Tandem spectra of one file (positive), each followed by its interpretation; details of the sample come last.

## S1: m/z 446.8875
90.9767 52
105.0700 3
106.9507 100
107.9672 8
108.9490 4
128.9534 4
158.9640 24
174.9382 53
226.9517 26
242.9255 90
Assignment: Likely inorganic or metal-containing ion. Eluted at 495 s.

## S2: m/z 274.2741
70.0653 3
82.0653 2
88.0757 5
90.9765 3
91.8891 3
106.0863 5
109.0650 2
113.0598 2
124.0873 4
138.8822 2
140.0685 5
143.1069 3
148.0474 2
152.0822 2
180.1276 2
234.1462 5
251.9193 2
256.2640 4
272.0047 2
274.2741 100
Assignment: Composition C16H36NO2+; not identified further. Eluted at 496 s.

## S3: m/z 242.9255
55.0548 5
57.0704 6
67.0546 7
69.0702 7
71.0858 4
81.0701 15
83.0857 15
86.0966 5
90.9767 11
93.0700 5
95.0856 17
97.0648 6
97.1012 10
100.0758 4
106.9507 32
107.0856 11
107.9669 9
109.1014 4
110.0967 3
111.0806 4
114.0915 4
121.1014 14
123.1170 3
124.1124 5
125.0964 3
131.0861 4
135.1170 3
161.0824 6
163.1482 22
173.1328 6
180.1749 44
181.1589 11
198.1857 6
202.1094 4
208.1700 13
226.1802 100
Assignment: Formula: undetermined. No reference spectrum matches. Eluted at 496 s.

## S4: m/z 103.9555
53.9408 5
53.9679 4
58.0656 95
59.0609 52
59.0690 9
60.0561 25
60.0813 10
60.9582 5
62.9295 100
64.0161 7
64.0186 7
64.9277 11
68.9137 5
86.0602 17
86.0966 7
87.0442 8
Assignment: Formula: undetermined. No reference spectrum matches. Eluted at 500 s.

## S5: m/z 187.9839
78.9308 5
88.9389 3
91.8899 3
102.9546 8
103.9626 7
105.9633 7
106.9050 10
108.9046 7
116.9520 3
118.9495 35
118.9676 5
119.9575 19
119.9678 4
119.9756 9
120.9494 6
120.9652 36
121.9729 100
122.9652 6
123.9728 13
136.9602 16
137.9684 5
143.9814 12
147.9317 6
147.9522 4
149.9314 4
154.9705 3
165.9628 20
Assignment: Likely inorganic or metal-containing ion. Eluted at 500 s.

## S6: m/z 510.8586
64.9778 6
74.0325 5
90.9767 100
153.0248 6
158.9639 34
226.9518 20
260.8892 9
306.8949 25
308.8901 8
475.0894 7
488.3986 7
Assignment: Likely inorganic or metal-containing ion. Eluted at 500 s.

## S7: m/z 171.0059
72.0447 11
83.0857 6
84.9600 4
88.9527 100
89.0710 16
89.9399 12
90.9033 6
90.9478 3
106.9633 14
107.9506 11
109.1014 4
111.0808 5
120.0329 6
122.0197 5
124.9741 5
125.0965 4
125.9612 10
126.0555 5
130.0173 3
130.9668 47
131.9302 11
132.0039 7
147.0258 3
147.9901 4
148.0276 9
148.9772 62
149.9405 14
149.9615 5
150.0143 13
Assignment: Likely inorganic or metal-containing ion. Eluted at 506 s.

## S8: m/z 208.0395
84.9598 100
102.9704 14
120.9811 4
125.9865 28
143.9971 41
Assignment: Likely calcium adduct ion: CaC7H10N3O2+. Eluted at 507 s.

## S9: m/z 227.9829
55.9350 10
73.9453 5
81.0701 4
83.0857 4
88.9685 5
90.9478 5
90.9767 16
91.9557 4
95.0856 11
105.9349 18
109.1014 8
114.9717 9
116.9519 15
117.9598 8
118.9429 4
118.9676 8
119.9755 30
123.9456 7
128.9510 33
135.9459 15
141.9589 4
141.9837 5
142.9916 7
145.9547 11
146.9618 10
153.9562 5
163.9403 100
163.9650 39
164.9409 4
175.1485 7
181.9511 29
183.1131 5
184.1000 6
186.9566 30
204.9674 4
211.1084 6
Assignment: Likely iron adduct ion: FeC6H8N2O4+. Eluted at 509 s.

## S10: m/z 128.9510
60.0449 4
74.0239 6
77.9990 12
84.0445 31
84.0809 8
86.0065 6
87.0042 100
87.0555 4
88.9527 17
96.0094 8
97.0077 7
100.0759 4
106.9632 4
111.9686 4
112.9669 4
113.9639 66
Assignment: Formula: undetermined. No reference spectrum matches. Eluted at 509 s.

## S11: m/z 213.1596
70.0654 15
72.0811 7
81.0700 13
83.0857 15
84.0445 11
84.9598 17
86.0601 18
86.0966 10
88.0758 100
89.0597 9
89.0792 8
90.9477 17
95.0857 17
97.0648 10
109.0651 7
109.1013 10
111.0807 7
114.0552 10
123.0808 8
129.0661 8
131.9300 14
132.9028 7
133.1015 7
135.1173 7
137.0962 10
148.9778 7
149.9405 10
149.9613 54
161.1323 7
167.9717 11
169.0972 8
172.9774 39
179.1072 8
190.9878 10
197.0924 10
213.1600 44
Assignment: [M+H]+ of C11H20N2O2; a weak lead is N-cyclohexylmorpholine-4-carboxamide, O=C(NC1CCCCC1)N1CCOCC1 or something close to it. Eluted at 512 s.
Assigned peaks: 70.0654 = C4H8N+ | 72.0811 = C4H10N+ | 81.0700 = C6H9+ | 83.0857 = C6H11+ | 84.0445 = C4H6NO+ | 86.0601 = C4H8NO+ | 86.0966 = C5H12N+ | 88.0758 = C4H10NO+ | 95.0857 = C7H11+ | 97.0648 = C6H9O+ | 109.0651 = C7H9O+ | 109.1013 = C8H13+ | 111.0807 = C7H11O+ | 114.0552 = C5H8NO2+ loss of C6H13N | 123.0808 = C8H11O+ loss of C3H10N2O | 129.0661 = C5H9N2O2+ loss of C6H12 | 133.1015 = C10H13+ loss of CH8N2O2 | 135.1173 = C10H15+ loss of CH6N2O2 | 137.0962 = C9H13O+ loss of C2H8N2O | 169.0972 = C8H13N2O2+ loss of C3H8 | 213.1600 = precursor
Ranked candidates for C11H20N2O2 [M+H]+: N-cyclohexylmorpholine-4-carboxamide, O=C(NC1CCCCC1)N1CCOCC1: 26% | not listed: 74%

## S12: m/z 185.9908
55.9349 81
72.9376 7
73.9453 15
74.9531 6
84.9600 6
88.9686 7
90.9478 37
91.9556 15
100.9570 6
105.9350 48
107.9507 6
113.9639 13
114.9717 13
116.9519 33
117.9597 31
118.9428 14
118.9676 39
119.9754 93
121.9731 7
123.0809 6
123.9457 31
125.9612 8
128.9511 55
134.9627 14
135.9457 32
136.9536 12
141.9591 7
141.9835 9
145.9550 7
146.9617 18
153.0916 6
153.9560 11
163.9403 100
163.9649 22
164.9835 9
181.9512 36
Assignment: Likely inorganic or metal-containing ion. Eluted at 512 s.

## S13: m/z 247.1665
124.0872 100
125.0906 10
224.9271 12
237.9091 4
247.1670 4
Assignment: Tentative composition C12H19N6+. Eluted at 512 s.
Assigned peaks: 124.0872 = C6H10N3+ | 247.1670 = precursor

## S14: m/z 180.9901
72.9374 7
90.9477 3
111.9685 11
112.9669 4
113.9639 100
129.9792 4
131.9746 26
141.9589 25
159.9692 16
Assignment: Likely inorganic or metal-containing ion. Eluted at 513 s.

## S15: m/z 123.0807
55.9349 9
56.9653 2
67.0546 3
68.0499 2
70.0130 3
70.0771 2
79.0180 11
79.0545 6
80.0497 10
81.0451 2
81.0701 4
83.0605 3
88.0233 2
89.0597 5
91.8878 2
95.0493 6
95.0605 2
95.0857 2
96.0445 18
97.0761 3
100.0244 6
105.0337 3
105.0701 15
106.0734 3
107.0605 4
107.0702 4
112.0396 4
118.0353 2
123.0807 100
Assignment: Likely formula C8H10O ([M+H]+, ion C8H11O+). Eluted at 527 s.

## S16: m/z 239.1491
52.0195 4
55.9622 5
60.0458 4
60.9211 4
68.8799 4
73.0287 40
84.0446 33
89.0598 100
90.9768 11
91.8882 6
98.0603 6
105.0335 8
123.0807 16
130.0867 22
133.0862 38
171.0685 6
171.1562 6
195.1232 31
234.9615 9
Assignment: [M+H]+ of C10H22O6; a weak lead is pentaethylene glycol, OCCOCCOCCOCCOCCO or something close to it. A better scan would help confirm this. Eluted at 529 s.
Assigned peaks: 73.0287 = C3H5O2+ | 89.0598 = C4H9O2+ | 105.0335 = C7H5O+ | 123.0807 = C8H11O+ | 133.0862 = C6H13O3+ | 195.1232 = C8H19O5+ loss of C2H4O
Ranked candidates for C10H22O6 [M+H]+: pentaethylene glycol, OCCOCCOCCOCCOCCO: 35% | not listed: 65%

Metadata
Sample metadata: blank or medium control
